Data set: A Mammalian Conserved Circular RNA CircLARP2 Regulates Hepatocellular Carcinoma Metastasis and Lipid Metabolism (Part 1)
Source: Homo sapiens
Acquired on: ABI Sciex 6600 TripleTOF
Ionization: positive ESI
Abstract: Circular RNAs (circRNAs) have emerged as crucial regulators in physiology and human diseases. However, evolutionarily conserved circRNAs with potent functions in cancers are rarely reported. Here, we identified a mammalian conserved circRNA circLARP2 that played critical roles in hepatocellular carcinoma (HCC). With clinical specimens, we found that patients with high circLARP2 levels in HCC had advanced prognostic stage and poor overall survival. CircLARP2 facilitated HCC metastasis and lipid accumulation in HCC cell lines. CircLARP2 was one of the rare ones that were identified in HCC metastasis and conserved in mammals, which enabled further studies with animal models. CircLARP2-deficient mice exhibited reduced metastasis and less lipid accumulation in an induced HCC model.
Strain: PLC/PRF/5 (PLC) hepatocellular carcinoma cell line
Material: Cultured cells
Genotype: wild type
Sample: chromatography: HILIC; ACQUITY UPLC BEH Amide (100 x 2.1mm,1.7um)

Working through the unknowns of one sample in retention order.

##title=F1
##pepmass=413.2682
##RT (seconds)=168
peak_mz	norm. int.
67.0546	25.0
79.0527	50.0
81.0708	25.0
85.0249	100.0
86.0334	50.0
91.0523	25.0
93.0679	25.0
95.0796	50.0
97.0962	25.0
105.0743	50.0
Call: By mass alone: 81.0708 C6H9+, 67.0546 C5H7+. No confident formula. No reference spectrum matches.

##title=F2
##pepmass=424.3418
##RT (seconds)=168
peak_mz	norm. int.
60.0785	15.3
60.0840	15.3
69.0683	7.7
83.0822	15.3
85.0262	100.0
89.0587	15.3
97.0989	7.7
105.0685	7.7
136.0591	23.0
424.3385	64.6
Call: Composition C25H46NO4+; not identified further. A better scan would help confirm this. Some main peaks are unassigned, so the spectrum may be mixed.

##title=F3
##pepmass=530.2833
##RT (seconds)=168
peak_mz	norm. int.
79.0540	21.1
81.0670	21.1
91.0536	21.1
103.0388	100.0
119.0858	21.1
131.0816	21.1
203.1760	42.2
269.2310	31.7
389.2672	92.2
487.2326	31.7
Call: A weak lead: PE 19:1, C24H46NO8P, [M+Na]+. This ion alone may not settle the call.
Peak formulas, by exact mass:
- 79.0540 C6H7+
- 91.0536 C7H7+
- 103.0388 C4H7O3+
- 119.0858 C9H11+
- 389.2672 C22H38NaO4+

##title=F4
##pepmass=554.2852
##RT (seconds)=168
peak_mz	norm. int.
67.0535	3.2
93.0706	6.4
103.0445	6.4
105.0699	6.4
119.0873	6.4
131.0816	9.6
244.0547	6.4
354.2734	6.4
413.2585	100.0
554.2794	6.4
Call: By mass alone: 105.0699 C8H9+, 93.0706 C7H9+. No confident formula. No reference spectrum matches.

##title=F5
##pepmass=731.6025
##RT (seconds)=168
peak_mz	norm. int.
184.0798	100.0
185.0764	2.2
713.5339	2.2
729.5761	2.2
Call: Tentative composition C41H82N2O6P+. The selected precursor is its M+2 isotope peak.

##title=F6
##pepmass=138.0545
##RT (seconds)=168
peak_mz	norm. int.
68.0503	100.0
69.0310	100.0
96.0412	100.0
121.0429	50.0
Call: Composition C7H8NO2+; not identified further. May be an in-source fragment. Some main peaks are unassigned, so the spectrum may be mixed.

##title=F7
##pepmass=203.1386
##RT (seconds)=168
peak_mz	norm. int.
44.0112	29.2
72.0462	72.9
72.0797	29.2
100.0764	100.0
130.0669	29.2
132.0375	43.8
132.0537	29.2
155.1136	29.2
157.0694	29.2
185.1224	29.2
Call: By mass alone: 100.0764 C5H10NO+, 72.0797 C4H10N+. No confident formula. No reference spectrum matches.

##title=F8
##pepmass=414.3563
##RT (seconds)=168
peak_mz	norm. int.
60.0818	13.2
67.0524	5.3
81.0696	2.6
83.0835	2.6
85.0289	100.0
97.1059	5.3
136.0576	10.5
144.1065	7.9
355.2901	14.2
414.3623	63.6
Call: Tentative formulas, best first: C24H48NO4+ 0.67. Assuming C24H48NO4+: peaks explained: 85.0289 C4H5O2+, 60.0818 C3H10N+. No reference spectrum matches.
